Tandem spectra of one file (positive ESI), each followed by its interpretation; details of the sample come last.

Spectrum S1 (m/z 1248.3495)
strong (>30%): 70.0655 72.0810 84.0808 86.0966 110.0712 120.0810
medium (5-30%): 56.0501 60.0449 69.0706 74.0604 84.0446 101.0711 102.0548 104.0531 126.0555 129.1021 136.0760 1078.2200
Low-mass fragments fit 136.0760 C8H10NO+, 126.0555 C6H8NO2+, 120.0810 C8H10N+, 110.0712 C5H8N3+, 102.0548 C4H8NO2+, 101.0711 C4H9N2O+, 86.0966 C5H12N+, 84.0808 C5H10N+, 84.0446 C4H6NO+, 74.0604 C3H8NO+, 72.0810 C4H10N+, 70.0655 C4H8N+, 69.0706 C5H9+, 60.0449 C2H6NO+, 56.0501 C3H6N+. Often a marker: 136.0760 (tyrosine immonium), 120.0810 (phenylalanine immonium), 110.0712 (histidine immonium); isomers are possible. No formula scored well. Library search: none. Elutes at 4.6 min.

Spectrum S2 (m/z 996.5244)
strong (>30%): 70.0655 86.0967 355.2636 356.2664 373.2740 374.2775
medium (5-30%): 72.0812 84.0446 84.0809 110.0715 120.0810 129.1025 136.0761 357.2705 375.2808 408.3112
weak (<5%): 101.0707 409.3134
Low-mass fragments fit 136.0761 C8H10NO+, 129.1025 C6H13N2O+, 120.0810 C8H10N+, 86.0967 C5H12N+, 84.0809 C5H10N+, 84.0446 C4H6NO+, 72.0812 C4H10N+, 70.0655 C4H8N+. Often a marker: 136.0761 (tyrosine immonium), 120.0810 (phenylalanine immonium), 86.0967 (leucine or isoleucine immonium); isomers are possible. No formula scored well. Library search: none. Elutes at 4.3 min.

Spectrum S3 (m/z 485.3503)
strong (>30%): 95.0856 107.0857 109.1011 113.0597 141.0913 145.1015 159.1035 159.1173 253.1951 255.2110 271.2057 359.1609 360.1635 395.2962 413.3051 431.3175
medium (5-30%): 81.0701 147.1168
Neutral losses: 3 H2O to 431.3175. Low-mass fragments fit 159.1173 C12H15+, 147.1168 C11H15+, 145.1015 C11H13+, 141.0913 C8H13O2+, 109.1011 C8H13+, 107.0857 C8H11+, 95.0856 C7H11+, 81.0701 C6H9+. No formula scored well. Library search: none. Elutes at 4.1 min.

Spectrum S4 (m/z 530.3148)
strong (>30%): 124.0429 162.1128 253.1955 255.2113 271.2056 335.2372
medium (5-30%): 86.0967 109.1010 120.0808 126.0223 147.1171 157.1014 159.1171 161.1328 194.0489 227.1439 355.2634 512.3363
Likely formula C27H47NO7S ([M+H]+, ion C27H48NO7S+). Likely class: Steroids and steroid derivatives. Elutes at 4.1 min.
Peak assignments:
86.0967 C5H12N+
109.1010 C8H13+
120.0808 C8H10N+
124.0429 C3H10NO2S+
126.0223 C2H8NO3S+
147.1171 C11H15+
157.1014 C12H13+
159.1171 C12H15+
161.1328 C12H17+
162.1128 C7H16NO3+
194.0489 C6H12NO4S+
227.1439 C16H19O+
253.1955 C19H25+
255.2113 C19H27+
271.2056 C19H27O+
335.2372 C24H31O+
355.2634 C24H35O2+

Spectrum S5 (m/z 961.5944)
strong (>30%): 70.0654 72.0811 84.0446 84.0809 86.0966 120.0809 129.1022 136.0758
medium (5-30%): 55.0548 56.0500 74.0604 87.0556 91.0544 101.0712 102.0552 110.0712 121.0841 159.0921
Low-mass fragments fit 159.0921 C10H11N2+, 120.0809 C8H10N+, 110.0712 C5H8N3+, 102.0552 C4H8NO2+, 101.0712 C4H9N2O+, 91.0544 C7H7+, 87.0556 C3H7N2O+, 86.0966 C5H12N+, 84.0809 C5H10N+, 84.0446 C4H6NO+, 74.0604 C3H8NO+, 72.0811 C4H10N+, 70.0654 C4H8N+, 56.0500 C3H6N+, 55.0548 C4H7+. Often a marker: 120.0809 (phenylalanine immonium), 110.0712 (histidine immonium), 86.0966 (leucine or isoleucine immonium); isomers are possible. No formula scored well. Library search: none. Elutes at 4.7 min.

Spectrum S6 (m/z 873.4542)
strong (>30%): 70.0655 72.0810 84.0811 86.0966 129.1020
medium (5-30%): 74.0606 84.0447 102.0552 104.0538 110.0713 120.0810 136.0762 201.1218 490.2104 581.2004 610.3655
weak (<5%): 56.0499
Low-mass fragments fit 136.0762 C8H10NO+, 120.0810 C8H10N+, 110.0713 C5H8N3+, 102.0552 C4H8NO2+, 86.0966 C5H12N+, 84.0811 C5H10N+, 84.0447 C4H6NO+, 74.0606 C3H8NO+, 72.0810 C4H10N+, 70.0655 C4H8N+. Often a marker: 136.0762 (tyrosine immonium), 120.0810 (phenylalanine immonium), 86.0966 (leucine or isoleucine immonium); isomers are possible. No formula scored well. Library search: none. Elutes at 4.0 min.

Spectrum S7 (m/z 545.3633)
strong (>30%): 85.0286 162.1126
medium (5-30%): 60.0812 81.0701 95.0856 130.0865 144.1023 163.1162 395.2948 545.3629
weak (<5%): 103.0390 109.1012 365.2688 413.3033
Low-mass fragments fit 144.1023 C7H14NO2+, 130.0865 C6H12NO2+, 95.0856 C7H11+, 85.0286 C4H5O2+, 81.0701 C6H9+, 60.0812 C3H10N+. Often a marker: 85.0286 (the acylcarnitine marker); isomers are possible. No formula scored well. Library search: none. Elutes at 5.3 min.

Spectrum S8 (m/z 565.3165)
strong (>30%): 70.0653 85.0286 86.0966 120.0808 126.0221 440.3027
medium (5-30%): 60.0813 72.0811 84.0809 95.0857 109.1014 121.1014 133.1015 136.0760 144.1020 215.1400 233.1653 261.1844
Low-mass fragments fit 136.0760 C8H10NO+, 133.1015 C10H13+, 121.1014 C9H13+, 120.0808 C8H10N+, 109.1014 C8H13+, 95.0857 C7H11+, 86.0966 C5H12N+, 85.0286 C4H5O2+, 84.0809 C5H10N+, 72.0811 C4H10N+, 70.0653 C4H8N+, 60.0813 C3H10N+. Often a marker: 120.0808 (phenylalanine immonium), 86.0966 (leucine or isoleucine immonium), 85.0286 (the acylcarnitine marker); isomers are possible. No formula scored well. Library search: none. Elutes at 3.9 min.

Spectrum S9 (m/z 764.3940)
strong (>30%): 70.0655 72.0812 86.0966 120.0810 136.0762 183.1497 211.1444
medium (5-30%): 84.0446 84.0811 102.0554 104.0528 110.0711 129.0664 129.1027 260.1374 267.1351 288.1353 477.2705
Low-mass fragments fit 136.0762 C8H10NO+, 129.1027 C6H13N2O+, 120.0810 C8H10N+, 110.0711 C5H8N3+, 102.0554 C4H8NO2+, 86.0966 C5H12N+, 84.0811 C5H10N+, 84.0446 C4H6NO+, 72.0812 C4H10N+, 70.0655 C4H8N+. Often a marker: 136.0762 (tyrosine immonium), 120.0810 (phenylalanine immonium), 86.0966 (leucine or isoleucine immonium); isomers are possible. No formula scored well. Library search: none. Elutes at 3.8 min.

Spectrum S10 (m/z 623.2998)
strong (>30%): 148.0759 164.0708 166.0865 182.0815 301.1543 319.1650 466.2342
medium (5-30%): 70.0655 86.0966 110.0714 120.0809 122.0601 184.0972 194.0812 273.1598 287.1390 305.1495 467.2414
Low-mass fragments fit 120.0809 C8H10N+, 86.0966 C5H12N+, 70.0655 C4H8N+. Often a marker: 120.0809 (phenylalanine immonium), 86.0966 (leucine or isoleucine immonium), 70.0655 (proline immonium); isomers are possible. Ranked ion formulas (unconfirmed): C31H47N2O9S+, score 0.10. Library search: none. Elutes at 3.9 min.

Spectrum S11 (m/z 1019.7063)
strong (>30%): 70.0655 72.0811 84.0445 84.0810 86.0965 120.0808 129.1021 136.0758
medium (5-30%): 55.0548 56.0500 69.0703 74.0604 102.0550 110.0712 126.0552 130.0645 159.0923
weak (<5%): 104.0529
Low-mass fragments fit 130.0645 C9H8N+, 126.0552 C6H8NO2+, 120.0808 C8H10N+, 110.0712 C5H8N3+, 102.0550 C4H8NO2+, 86.0965 C5H12N+, 84.0810 C5H10N+, 84.0445 C4H6NO+, 74.0604 C3H8NO+, 72.0811 C4H10N+, 70.0655 C4H8N+, 69.0703 C5H9+, 56.0500 C3H6N+, 55.0548 C4H7+. Often a marker: 120.0808 (phenylalanine immonium), 110.0712 (histidine immonium), 86.0965 (leucine or isoleucine immonium); isomers are possible. No formula scored well. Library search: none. Elutes at 4.7 min.

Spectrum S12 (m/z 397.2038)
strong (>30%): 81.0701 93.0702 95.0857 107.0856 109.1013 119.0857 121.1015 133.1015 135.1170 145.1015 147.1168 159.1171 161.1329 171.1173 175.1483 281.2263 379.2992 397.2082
Ranked ion formulas (unconfirmed): C24H30ClN2O+, score 0.62. Top candidate: [M+H]+ of C24H29ClN2O. If C24H30ClN2O+: assigned ions: 281.2263 C21H29+, 175.1483 C13H19+, 171.1173 C13H15+, 161.1329 C12H17+, 159.1171 C12H15+, 147.1168 C11H15+, 145.1015 C11H13+, 135.1170 C10H15+, 133.1015 C10H13+, 121.1015 C9H13+, 119.0857 C9H11+, 109.1013 C8H13+, 107.0856 C8H11+, 95.0857 C7H11+, 93.0702 C7H9+, 81.0701 C6H9+. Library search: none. Elutes at 3.9 min.

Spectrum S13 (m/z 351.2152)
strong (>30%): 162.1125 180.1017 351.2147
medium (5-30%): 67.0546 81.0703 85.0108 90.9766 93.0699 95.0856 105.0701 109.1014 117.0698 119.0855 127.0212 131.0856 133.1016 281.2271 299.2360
Tentative composition C20H31O5+. The call may need more than this one scan. Elutes at 5.3 min.

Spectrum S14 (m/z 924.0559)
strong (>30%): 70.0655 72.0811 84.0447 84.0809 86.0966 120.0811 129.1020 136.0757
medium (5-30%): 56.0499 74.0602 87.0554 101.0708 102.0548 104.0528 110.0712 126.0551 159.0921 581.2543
Low-mass fragments fit 159.0921 C10H11N2+, 120.0811 C8H10N+, 110.0712 C5H8N3+, 102.0548 C4H8NO2+, 101.0708 C4H9N2O+, 87.0554 C3H7N2O+, 86.0966 C5H12N+, 84.0809 C5H10N+, 84.0447 C4H6NO+, 74.0602 C3H8NO+, 72.0811 C4H10N+, 70.0655 C4H8N+, 56.0499 C3H6N+. Often a marker: 120.0811 (phenylalanine immonium), 86.0966 (leucine or isoleucine immonium), 84.0809 (lysine or pipecolate immonium); isomers are possible. No formula scored well. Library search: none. Elutes at 5.3 min.

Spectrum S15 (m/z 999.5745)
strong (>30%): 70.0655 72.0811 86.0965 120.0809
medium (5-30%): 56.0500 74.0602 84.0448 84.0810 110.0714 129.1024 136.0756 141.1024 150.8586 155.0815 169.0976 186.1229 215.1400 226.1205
Low-mass fragments fit 141.1024 C7H13N2O+, 120.0809 C8H10N+, 86.0965 C5H12N+, 84.0810 C5H10N+, 84.0448 C4H6NO+, 74.0602 C3H8NO+, 72.0811 C4H10N+, 70.0655 C4H8N+, 56.0500 C3H6N+. Often a marker: 120.0809 (phenylalanine immonium), 86.0965 (leucine or isoleucine immonium), 84.0810 (lysine or pipecolate immonium); isomers are possible. No formula scored well. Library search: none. Elutes at 3.9 min.

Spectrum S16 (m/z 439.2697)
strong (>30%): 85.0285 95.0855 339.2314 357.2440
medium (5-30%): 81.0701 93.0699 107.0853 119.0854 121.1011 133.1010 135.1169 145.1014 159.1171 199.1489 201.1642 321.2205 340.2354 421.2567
Likely formula C24H38O7 ([M+H]+, ion C24H39O7+). Elutes at 4.5 min.
Peak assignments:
81.0701 C6H9+
85.0285 C4H5O2+
93.0699 C7H9+
95.0855 C7H11+
107.0853 C8H11+
119.0854 C9H11+
121.1011 C9H13+
133.1010 C10H13+
135.1169 C10H15+
145.1014 C11H13+
159.1171 C12H15+
199.1489 C15H19+
201.1642 C15H21+
321.2205 C23H29O+
339.2314 C23H31O2+
357.2440 C23H33O3+ (CH6O4 lost)
421.2567 C24H37O6+ (H2O lost)

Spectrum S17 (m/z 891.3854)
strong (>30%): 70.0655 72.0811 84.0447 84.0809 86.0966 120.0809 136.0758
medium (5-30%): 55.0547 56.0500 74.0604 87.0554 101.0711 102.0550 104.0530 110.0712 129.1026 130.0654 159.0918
Low-mass fragments fit 159.0918 C10H11N2+, 130.0654 C9H8N+, 129.1026 C6H13N2O+, 120.0809 C8H10N+, 110.0712 C5H8N3+, 102.0550 C4H8NO2+, 101.0711 C4H9N2O+, 87.0554 C3H7N2O+, 86.0966 C5H12N+, 84.0809 C5H10N+, 84.0447 C4H6NO+, 74.0604 C3H8NO+, 72.0811 C4H10N+, 70.0655 C4H8N+, 56.0500 C3H6N+, 55.0547 C4H7+. Often a marker: 120.0809 (phenylalanine immonium), 110.0712 (histidine immonium), 86.0966 (leucine or isoleucine immonium); isomers are possible. No formula scored well. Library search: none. Elutes at 4.9 min.

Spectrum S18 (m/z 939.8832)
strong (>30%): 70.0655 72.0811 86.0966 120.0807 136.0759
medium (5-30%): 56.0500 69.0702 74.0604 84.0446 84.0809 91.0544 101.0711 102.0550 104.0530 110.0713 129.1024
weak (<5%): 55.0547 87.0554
Low-mass fragments fit 136.0759 C8H10NO+, 120.0807 C8H10N+, 110.0713 C5H8N3+, 102.0550 C4H8NO2+, 101.0711 C4H9N2O+, 91.0544 C7H7+, 86.0966 C5H12N+, 84.0809 C5H10N+, 84.0446 C4H6NO+, 74.0604 C3H8NO+, 72.0811 C4H10N+, 70.0655 C4H8N+, 69.0702 C5H9+, 56.0500 C3H6N+. Often a marker: 136.0759 (tyrosine immonium), 120.0807 (phenylalanine immonium), 110.0713 (histidine immonium); isomers are possible. No formula scored well. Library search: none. Elutes at 4.6 min.

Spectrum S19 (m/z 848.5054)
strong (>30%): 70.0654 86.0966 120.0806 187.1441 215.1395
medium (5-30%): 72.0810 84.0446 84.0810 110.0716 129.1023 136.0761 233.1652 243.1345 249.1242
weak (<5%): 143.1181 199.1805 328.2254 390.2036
Low-mass fragments fit 136.0761 C8H10NO+, 120.0806 C8H10N+, 86.0966 C5H12N+, 84.0810 C5H10N+, 84.0446 C4H6NO+, 72.0810 C4H10N+, 70.0654 C4H8N+. Often a marker: 120.0806 (phenylalanine immonium), 86.0966 (leucine or isoleucine immonium), 84.0810 (lysine or pipecolate immonium); isomers are possible. No formula scored well. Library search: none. Elutes at 4.4 min.

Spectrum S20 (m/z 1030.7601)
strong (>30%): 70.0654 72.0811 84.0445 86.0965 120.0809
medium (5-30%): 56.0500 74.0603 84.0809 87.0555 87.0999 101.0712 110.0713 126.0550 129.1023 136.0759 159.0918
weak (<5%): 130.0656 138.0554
Low-mass fragments fit 159.0918 C10H11N2+, 136.0759 C8H10NO+, 120.0809 C8H10N+, 110.0713 C5H8N3+, 101.0712 C4H9N2O+, 87.0555 C3H7N2O+, 86.0965 C5H12N+, 84.0809 C5H10N+, 84.0445 C4H6NO+, 74.0603 C3H8NO+, 72.0811 C4H10N+, 70.0654 C4H8N+, 56.0500 C3H6N+. Often a marker: 136.0759 (tyrosine immonium), 120.0809 (phenylalanine immonium), 110.0713 (histidine immonium); isomers are possible. No formula scored well. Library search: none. Elutes at 5.2 min.

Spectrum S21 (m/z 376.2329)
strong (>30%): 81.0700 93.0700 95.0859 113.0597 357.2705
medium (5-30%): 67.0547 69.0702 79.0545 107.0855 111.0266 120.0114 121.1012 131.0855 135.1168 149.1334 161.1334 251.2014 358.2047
Low-mass fragments fit 161.1334 C12H17+, 149.1334 C11H17+, 135.1168 C10H15+, 131.0855 C10H11+, 121.1012 C9H13+, 107.0855 C8H11+, 95.0859 C7H11+, 93.0700 C7H9+, 81.0700 C6H9+, 79.0545 C6H7+, 69.0702 C5H9+, 67.0547 C5H7+. No formula scored well. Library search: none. Elutes at 4.9 min.

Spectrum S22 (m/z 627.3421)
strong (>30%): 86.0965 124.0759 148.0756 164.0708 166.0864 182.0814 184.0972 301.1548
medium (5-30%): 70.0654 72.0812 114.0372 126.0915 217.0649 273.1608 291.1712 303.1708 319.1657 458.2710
Tentative composition C33H47N4O8+. This scan alone may not settle the call. Elutes at 4.0 min.
Peak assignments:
70.0654 C4H8N+
72.0812 C4H10N+
86.0965 C5H12N+
124.0759 C7H10NO+
126.0915 C7H12NO+
148.0756 C9H10NO+
164.0708 C9H10NO2+
166.0864 C9H12NO2+
182.0814 C9H12NO3+
184.0972 C9H14NO3+
217.0649 C16H9O+
273.1608 C16H21N2O2+
291.1712 C16H23N2O3+
301.1548 C17H21N2O3+
303.1708 C17H23N2O3+
319.1657 C17H23N2O4+
458.2710 C30H36NO3+

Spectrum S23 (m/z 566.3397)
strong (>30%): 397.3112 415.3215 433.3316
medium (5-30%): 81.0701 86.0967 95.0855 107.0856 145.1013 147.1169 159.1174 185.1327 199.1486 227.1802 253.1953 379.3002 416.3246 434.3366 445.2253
Tentative composition C27H52NO9S+. Elutes at 4.1 min.

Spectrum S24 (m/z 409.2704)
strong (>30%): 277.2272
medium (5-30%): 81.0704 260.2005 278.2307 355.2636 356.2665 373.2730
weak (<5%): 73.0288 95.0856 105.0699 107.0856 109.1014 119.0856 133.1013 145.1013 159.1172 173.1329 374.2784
Neutral losses: C5H8O4 to 277.2272. Low-mass fragments fit 81.0704 C6H9+. No formula scored well. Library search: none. Elutes at 4.8 min.

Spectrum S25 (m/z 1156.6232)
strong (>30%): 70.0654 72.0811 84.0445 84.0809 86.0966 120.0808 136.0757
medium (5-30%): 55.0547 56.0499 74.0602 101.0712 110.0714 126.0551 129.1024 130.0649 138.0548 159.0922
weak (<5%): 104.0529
Low-mass fragments fit 159.0922 C10H11N2+, 130.0649 C9H8N+, 129.1024 C6H13N2O+, 126.0551 C6H8NO2+, 120.0808 C8H10N+, 101.0712 C4H9N2O+, 86.0966 C5H12N+, 84.0809 C5H10N+, 84.0445 C4H6NO+, 74.0602 C3H8NO+, 72.0811 C4H10N+, 70.0654 C4H8N+, 56.0499 C3H6N+, 55.0547 C4H7+. Often a marker: 120.0808 (phenylalanine immonium), 86.0966 (leucine or isoleucine immonium), 84.0809 (lysine or pipecolate immonium); isomers are possible. No formula scored well. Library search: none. Elutes at 4.9 min.
